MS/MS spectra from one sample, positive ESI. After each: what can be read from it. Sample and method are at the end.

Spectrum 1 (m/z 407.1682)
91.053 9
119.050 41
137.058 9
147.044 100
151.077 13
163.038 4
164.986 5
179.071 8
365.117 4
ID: Likely formula C21H26O8 ([M+H]+, ion C21H27O8+). Confidence 0.87. Eluted at 17.2 min.
Annotated peaks: 91.053 C7H7+; 119.050 C8H7O+; 147.044 C9H7O2+; 163.038 C9H7O3+; 179.071 C10H11O3+

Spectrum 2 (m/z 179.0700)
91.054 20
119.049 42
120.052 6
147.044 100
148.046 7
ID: [M+H]+ of C10H10O3; a weak lead is Methyl 4-hydroxycinnamate, COC(=O)C=Cc1ccc(O)cc1 or something close to it. Confidence 0.63. Eluted at 17.2 min.
Annotated peaks: 91.054 C7H7+; 119.049 C8H7O+; 147.044 C9H7O2+
Candidates for C10H10O3 [M+H]+, with the chance of each: Methyl 4-hydroxycinnamate, COC(=O)C=Cc1ccc(O)cc1: 0.33; other: 0.67

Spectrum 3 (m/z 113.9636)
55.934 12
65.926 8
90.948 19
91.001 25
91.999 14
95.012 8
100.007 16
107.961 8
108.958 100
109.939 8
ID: Reads as inorganic or metal-containing ion. Confidence 0.80. Eluted at 17.3 min.

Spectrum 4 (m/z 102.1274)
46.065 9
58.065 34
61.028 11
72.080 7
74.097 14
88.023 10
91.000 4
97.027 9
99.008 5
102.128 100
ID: [M+H]+ of C6H15N, probably Triethylamine, CCN(CC)CC. Class: Organonitrogen compounds. Confidence 0.70. Eluted at 17.3 min.
Annotated peaks: 46.065 C2H8N+; 58.065 C3H8N+; 72.080 C4H10N+; 74.097 C4H12N+; 102.128 C6H16N+ precursor
Candidates for C6H15N [M+H]+, with the chance of each: Triethylamine, CCN(CC)CC: 0.70; other: 0.30

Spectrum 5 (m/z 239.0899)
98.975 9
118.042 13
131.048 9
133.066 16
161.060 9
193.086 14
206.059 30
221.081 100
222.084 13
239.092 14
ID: Tentative composition C12H15O5+. Confidence 0.90. Eluted at 17.6 min.
Annotated peaks: 118.042 C8H6O+•; 131.048 C9H7O+; 161.060 C10H9O2+; 193.086 C11H13O3+; 221.081 C12H13O4+; 239.092 C12H15O5+ precursor

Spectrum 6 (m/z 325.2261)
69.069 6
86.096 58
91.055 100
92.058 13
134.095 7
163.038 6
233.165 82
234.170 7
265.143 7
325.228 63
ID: Tentative composition C21H29N2O+. This spectrum alone may not be enough to confirm it. Confidence 0.62. Eluted at 17.8 min.
Annotated peaks: 69.069 C5H9+; 86.096 C5H12N+; 91.055 C7H7+; 233.165 C14H21N2O+; 325.228 C21H29N2O+ precursor
Candidates for C21H29N2O [M]+, with the chance of each: Denatonium, CC[N+](CC)(CC(=O)Nc1c(C)cccc1C)Cc1ccccc1: 0.47; other: 0.53

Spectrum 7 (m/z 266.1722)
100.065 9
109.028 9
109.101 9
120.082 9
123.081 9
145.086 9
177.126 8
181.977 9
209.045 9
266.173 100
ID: Composition C13H25NNaO3+; not identified further. This ion alone may not settle the call. Eluted at 17.9 min.

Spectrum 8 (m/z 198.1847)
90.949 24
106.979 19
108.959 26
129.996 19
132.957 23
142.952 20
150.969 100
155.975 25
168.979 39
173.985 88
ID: Tentative composition C12H24NO+. Some main peaks are unassigned, so the spectrum may be mixed. Eluted at 17.9 min.

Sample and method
Source: Stereospermum acuminatissimum
Study design: Dereplication of iridoid-type compounds in an extract of Stereospermum acuminatissimum using GNPS molecular networking.
Dataset: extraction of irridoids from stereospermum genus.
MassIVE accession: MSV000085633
